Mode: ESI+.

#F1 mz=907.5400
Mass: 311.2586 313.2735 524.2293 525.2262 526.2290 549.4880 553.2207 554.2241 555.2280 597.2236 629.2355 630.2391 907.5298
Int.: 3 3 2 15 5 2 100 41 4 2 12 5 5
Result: Ion formula probably C55H72N4NaO6+. (p = 0.51). RT = 6.7 min.
Peak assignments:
553.2207 = C33H30N4NaO3+
907.5298 = C55H72N4NaO6+ (precursor)
Structure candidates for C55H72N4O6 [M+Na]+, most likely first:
Pheophytin-b, C=Cc1c(C)c2cc3nc(c4c5[nH]c(cc6nc(cc1[nH]2)C(C=O)=C6CC)c(C)c5C(=O)C4C(=O)OC)C(CCC(=O)OCC=C(C)CCCC(C)CCCC(C)CCCC(C)C)C3C: 13%
none of these: 87%

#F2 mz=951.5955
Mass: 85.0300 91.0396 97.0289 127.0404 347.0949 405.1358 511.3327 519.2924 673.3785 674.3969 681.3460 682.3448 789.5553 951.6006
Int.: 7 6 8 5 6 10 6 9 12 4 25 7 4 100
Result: Small ions: 97.0289 C5H5O2+, 91.0396 C3H7O3+. RT = 6.7 min

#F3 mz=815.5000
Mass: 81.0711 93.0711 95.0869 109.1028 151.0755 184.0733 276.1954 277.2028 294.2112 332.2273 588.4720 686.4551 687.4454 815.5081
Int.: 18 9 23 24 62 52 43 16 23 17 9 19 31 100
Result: Not annotated. RT = 6.5 min

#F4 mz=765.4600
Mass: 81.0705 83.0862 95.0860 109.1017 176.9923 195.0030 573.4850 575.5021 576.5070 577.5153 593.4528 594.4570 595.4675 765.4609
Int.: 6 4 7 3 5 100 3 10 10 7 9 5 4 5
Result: Small ions: 95.0860 C7H11+, 81.0705 C6H9+. RT = 7.3 min

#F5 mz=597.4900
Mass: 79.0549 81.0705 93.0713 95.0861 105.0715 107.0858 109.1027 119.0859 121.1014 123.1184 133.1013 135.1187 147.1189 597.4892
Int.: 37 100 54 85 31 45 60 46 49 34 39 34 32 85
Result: Ion formula probably C39H65O4+. Another ion of the same compound would help confirm this. (p = 0.74). RT = 6.5 min.
Peak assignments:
79.0549 = C6H7+
81.0705 = C6H9+
95.0861 = C7H11+
107.0858 = C8H11+
119.0859 = C9H11+
121.1014 = C9H13+
133.1013 = C10H13+
597.4892 = C39H65O4+ (precursor)

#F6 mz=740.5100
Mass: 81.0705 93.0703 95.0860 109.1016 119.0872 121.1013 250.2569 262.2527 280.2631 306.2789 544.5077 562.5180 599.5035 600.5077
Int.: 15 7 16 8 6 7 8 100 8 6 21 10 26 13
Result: Ion formula probably C44H70NO8+. (p = 0.57). RT = 6.8 min.
Peak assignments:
81.0705 = C6H9+
93.0703 = C7H9+
95.0860 = C7H11+
109.1016 = C8H13+
121.1013 = C9H13+
262.2527 = C18H32N+
280.2631 = C18H34NO+
306.2789 = C20H36NO+
599.5035 = C39H67O4+

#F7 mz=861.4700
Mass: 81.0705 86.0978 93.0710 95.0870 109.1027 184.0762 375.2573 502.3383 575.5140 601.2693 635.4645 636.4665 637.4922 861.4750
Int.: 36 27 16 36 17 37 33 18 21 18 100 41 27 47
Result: Small ions: 81.0705 C6H9+. RT = 7.8 min

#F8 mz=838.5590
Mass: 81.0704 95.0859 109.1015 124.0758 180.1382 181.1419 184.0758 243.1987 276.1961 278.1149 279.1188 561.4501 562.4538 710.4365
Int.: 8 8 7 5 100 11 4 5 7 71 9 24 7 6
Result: Probably PS 40:5, C46H80NO10P, as [M+H]+. (p = 0.71). RT = 6.3 min.
Peak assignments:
81.0704 = C6H9+
95.0859 = C7H11+
109.1015 = C8H13+
124.0758 = C7H10NO+
180.1382 = C11H18NO+
184.0758 = C12H10NO+
276.1961 = C17H26NO2+
278.1149 = C11H21NO5P+

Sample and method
Sample origin: Zea mays
MS platform: Q-Exactive
Health: infected
Method: Q-Exactive LC-MS/MS
Project: 3D-Maize I
